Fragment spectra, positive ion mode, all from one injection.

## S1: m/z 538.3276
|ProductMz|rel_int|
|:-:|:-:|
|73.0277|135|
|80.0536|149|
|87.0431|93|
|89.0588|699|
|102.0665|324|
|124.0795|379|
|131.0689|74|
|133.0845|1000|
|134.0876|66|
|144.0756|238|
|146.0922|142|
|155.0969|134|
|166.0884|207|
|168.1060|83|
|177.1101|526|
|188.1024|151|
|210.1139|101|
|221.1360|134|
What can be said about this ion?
Low-mass fragments fit 146.0922 C5H12N3O2+, 73.0277 C3H5O2+. No formula scored well. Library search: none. RT = 4.6 min

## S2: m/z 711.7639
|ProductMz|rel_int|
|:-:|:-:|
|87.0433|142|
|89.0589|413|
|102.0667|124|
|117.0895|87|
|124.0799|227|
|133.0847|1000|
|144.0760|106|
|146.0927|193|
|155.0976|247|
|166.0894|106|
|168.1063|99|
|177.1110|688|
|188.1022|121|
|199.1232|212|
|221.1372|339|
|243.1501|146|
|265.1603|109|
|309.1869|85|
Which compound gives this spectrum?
Low-mass fragments fit 144.0760 C5H10N3O2+, 89.0589 C4H9O2+, 87.0433 C4H7O2+. Often a marker: 89.0589 (polyethylene glycol unit); isomers are possible. No formula scored well. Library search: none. RT = 4.6 min

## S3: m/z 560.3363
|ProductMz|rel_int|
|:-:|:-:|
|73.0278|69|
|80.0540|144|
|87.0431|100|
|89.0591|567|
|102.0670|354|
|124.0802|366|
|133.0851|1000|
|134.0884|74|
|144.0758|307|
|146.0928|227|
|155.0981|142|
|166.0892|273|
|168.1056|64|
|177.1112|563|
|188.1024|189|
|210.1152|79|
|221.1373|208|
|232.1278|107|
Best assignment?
Low-mass fragments fit 89.0591 C4H9O2+, 73.0278 C3H5O2+. Often a marker: 89.0591 (polyethylene glycol unit); isomers are possible. No formula scored well. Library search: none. RT = 4.7 min

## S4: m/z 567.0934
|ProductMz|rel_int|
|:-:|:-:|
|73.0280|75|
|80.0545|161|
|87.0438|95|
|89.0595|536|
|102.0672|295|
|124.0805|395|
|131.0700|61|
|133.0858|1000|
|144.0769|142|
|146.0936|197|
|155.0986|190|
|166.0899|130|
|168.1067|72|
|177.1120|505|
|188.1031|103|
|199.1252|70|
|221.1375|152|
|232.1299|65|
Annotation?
Low-mass fragments fit 133.0858 C6H13O3+, 131.0700 C6H11O3+, 89.0595 C4H9O2+, 87.0438 C4H7O2+, 73.0280 C3H5O2+. Often a marker: 133.0858 (polyethylene glycol unit), 89.0595 (polyethylene glycol unit); isomers are possible. No formula scored well. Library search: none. RT = 4.7 min

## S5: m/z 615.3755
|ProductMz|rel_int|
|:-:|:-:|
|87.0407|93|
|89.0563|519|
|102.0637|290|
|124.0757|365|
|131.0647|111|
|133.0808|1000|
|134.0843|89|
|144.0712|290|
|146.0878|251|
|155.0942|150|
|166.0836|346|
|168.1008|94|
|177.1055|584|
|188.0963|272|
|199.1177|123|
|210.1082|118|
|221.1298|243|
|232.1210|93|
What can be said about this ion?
Tentative composition C32H55O11+. A better scan would help confirm this. Some main peaks are unassigned, so the spectrum may be mixed. RT = 4.7 min

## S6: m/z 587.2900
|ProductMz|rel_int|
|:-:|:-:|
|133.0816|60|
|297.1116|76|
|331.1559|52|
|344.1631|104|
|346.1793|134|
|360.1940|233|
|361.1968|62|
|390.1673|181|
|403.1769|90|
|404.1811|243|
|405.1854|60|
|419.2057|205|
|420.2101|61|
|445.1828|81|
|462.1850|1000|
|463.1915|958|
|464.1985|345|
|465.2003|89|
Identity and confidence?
C33H39N4O6+; most likely C33H38N4O6 as [M+H]+. No structure assigned. Class: Tetrapyrroles and derivatives. A better scan would help confirm this. Confidence 0.83. RT = 4.7 min.
Chance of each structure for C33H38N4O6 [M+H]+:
  C=CC1=C(C)C(=O)NC1=CC1=NC(=Cc2[nH]c(CC3NC(=O)C(CC)=C3C)c(C)c2CCC(=O)O)C(CCC(=O)O)=C1C (in silico) (10%)
  other (90%)

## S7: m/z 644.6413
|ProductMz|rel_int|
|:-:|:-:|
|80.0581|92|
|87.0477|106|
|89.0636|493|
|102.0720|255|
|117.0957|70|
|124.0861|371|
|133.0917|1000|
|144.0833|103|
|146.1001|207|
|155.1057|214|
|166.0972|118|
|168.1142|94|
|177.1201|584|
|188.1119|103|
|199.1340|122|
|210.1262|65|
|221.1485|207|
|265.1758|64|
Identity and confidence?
Low-mass fragments fit 166.0972 C8H12N3O+, 124.0861 C6H10N3+. No formula scored well. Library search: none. RT = 4.8 min

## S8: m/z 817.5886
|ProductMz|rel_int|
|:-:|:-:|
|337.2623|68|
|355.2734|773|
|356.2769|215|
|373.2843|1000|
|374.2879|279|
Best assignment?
Composition C48H81O10+; not identified further. A better scan would help confirm this. Some main peaks are unassigned, so the spectrum may be mixed. RT = 4.8 min

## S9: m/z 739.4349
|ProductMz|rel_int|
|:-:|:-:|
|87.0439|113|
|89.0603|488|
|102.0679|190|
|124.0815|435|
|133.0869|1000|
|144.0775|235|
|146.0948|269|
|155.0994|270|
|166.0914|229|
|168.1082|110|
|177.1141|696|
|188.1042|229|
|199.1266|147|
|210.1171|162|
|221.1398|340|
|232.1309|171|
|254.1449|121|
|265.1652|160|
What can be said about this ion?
Low-mass fragments fit 89.0603 C4H9O2+, 87.0439 C4H7O2+. Often a marker: 89.0603 (polyethylene glycol unit); isomers are possible. No formula scored well. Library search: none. RT = 5.1 min

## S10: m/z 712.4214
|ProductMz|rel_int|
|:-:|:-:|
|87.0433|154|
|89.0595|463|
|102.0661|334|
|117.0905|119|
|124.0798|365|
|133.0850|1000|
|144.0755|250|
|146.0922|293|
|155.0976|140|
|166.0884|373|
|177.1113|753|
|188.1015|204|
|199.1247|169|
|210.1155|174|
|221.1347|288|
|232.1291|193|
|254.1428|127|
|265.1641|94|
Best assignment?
Low-mass fragments fit 146.0922 C5H12N3O2+, 102.0661 C3H8N3O+, 89.0595 C4H9O2+, 87.0433 C4H7O2+. Often a marker: 89.0595 (polyethylene glycol unit); isomers are possible. No formula scored well. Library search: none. RT = 5.1 min

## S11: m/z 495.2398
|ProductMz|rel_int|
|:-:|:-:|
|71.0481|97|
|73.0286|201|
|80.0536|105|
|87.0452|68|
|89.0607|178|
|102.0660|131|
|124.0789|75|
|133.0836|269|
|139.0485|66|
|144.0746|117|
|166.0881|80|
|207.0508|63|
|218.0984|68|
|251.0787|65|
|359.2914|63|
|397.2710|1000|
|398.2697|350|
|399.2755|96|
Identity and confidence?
Tentative composition C24H40NaO7S+. A better scan would help confirm this. Confidence 0.77. RT = 5.2 min

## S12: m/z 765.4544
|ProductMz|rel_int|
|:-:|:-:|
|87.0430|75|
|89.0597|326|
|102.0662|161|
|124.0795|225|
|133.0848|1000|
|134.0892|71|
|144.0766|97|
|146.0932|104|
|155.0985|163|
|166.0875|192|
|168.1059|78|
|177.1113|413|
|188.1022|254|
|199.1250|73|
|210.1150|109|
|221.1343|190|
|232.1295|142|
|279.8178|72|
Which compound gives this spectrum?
Low-mass fragments fit 144.0766 C5H10N3O2+, 102.0662 C3H8N3O+, 89.0597 C4H9O2+. Often a marker: 89.0597 (polyethylene glycol unit); isomers are possible. No formula scored well. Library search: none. RT = 5.2 min

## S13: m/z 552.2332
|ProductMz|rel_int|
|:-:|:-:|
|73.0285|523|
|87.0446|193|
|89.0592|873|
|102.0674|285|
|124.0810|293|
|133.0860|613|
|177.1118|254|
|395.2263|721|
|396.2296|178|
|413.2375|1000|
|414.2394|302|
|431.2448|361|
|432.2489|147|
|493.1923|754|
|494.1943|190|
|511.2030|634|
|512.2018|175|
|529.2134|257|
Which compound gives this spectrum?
Low-mass fragments fit 133.0860 C6H13O3+, 89.0592 C4H9O2+, 87.0446 C4H7O2+, 73.0285 C3H5O2+. Often a marker: 133.0860 (polyethylene glycol unit), 89.0592 (polyethylene glycol unit); isomers are possible. No formula scored well. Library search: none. RT = 5.2 min

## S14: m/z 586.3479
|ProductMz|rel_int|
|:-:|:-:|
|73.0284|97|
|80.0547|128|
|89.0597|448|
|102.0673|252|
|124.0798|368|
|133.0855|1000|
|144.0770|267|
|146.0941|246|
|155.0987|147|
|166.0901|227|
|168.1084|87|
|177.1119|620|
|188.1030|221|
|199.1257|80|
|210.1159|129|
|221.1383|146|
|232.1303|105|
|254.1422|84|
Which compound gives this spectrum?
Low-mass fragments fit 89.0597 C4H9O2+, 73.0284 C3H5O2+. Often a marker: 89.0597 (polyethylene glycol unit); isomers are possible. No formula scored well. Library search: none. RT = 5.2 min

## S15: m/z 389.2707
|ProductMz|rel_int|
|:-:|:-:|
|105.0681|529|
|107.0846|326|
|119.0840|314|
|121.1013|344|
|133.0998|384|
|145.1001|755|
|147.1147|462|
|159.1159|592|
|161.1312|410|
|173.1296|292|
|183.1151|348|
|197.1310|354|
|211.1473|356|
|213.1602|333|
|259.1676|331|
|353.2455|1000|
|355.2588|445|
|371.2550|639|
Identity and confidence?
Composition C24H37O4+; not identified further. A better scan would help confirm this. RT = 5.2 min

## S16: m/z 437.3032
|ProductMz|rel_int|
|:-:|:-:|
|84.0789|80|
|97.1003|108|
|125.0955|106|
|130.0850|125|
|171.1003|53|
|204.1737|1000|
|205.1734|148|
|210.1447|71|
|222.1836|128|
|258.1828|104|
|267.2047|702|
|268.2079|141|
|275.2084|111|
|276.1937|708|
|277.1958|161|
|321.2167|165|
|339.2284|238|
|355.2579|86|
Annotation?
Tentative composition C24H41N2O5+. Confidence 0.64. RT = 5.2 min

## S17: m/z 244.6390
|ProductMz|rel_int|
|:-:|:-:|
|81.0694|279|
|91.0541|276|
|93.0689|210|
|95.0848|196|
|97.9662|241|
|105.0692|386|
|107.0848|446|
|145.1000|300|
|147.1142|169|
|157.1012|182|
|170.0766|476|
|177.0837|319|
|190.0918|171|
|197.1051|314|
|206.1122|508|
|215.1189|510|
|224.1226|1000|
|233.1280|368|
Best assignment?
No formula scored well. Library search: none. RT = 5.3 min

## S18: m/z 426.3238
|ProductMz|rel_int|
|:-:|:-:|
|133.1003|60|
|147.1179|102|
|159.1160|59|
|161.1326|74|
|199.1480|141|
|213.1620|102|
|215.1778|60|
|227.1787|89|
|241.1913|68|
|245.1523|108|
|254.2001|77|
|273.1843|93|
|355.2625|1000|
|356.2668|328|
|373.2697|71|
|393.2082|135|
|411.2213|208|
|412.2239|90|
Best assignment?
Tentative composition C24H44NO5+. Another ion of the same compound would help confirm this. Confidence 0.84. RT = 5.3 min

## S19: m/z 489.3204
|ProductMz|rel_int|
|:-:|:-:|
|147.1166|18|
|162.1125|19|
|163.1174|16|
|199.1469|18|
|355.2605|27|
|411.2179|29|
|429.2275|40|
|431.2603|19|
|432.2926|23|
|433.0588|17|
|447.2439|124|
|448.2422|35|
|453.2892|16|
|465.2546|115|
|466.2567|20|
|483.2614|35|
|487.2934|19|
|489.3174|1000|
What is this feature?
Low-mass fragments fit 162.1125 C7H16NO3+, 147.1166 C11H15+. No formula scored well. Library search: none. RT = 5.3 min

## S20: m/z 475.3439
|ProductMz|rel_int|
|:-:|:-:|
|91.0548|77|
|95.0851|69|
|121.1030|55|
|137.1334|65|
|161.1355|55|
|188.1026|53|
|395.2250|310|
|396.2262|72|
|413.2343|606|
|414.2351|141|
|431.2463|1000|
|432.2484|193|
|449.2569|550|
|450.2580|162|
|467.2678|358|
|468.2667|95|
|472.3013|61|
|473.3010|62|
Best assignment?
Low-mass fragments fit 95.0851 C7H11+, 91.0548 C7H7+. No formula scored well. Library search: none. RT = 5.4 min

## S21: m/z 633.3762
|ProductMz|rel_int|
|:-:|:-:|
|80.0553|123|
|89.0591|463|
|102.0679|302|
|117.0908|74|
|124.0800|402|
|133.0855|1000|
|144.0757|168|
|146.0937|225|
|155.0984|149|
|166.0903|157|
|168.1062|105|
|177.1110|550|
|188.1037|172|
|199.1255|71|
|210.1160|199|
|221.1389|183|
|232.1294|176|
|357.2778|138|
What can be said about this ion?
Low-mass fragments fit 117.0908 C6H13O2+, 89.0591 C4H9O2+. Often a marker: 89.0591 (polyethylene glycol unit); isomers are possible. No formula scored well. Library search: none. RT = 5.4 min

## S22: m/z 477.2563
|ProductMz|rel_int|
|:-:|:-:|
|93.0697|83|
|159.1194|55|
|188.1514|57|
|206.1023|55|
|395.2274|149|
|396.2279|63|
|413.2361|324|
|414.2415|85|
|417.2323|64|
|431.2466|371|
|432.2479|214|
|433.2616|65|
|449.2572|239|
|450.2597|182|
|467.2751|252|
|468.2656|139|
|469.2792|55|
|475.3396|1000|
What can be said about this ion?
Losses from the precursor: CO to 449.2572, CH2O2 to 431.2466, CH2O2 + H2O to 413.2361. Low-mass fragments fit 93.0697 C7H9+. No formula scored well. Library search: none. RT = 5.4 min

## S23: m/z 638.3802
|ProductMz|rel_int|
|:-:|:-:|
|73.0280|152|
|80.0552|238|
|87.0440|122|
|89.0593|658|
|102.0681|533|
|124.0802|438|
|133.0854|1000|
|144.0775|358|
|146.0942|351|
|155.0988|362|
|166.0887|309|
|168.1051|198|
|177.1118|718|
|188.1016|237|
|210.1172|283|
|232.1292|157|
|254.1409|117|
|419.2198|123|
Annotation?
Low-mass fragments fit 89.0593 C4H9O2+, 87.0440 C4H7O2+, 73.0280 C3H5O2+. Often a marker: 89.0593 (polyethylene glycol unit); isomers are possible. No formula scored well. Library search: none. RT = 5.4 min

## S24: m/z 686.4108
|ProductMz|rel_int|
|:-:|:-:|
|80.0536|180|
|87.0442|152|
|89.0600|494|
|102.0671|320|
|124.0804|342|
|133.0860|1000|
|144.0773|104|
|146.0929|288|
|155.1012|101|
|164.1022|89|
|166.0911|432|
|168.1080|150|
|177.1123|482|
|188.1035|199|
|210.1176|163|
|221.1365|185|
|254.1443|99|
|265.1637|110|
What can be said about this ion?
Low-mass fragments fit 133.0860 C6H13O3+, 89.0600 C4H9O2+, 87.0442 C4H7O2+. Often a marker: 133.0860 (polyethylene glycol unit), 89.0600 (polyethylene glycol unit); isomers are possible. No formula scored well. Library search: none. RT = 5.5 min

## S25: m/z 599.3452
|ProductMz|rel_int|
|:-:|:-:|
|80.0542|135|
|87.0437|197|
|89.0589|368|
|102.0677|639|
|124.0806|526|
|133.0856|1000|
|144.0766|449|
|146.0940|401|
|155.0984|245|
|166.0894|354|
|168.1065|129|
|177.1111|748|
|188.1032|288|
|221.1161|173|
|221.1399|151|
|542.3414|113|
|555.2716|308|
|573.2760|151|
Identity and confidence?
Low-mass fragments fit 144.0766 C5H10N3O2+, 133.0856 C6H13O3+, 89.0589 C4H9O2+, 87.0437 C4H7O2+. Often a marker: 133.0856 (polyethylene glycol unit), 89.0589 (polyethylene glycol unit); isomers are possible. No formula scored well. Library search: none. RT = 5.5 min

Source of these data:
Source: Homo sapiens
MS platform: maXis
Study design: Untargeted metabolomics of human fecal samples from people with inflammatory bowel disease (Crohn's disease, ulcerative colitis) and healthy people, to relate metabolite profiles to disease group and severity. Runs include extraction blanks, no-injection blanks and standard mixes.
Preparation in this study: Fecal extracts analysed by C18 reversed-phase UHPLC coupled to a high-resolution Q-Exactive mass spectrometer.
This injection: clinical group: Crohn's disease; material: feces
Data set: IBD Severity Part 2 Human Samples
Keywords: Human, IBD, Fecal, Serum
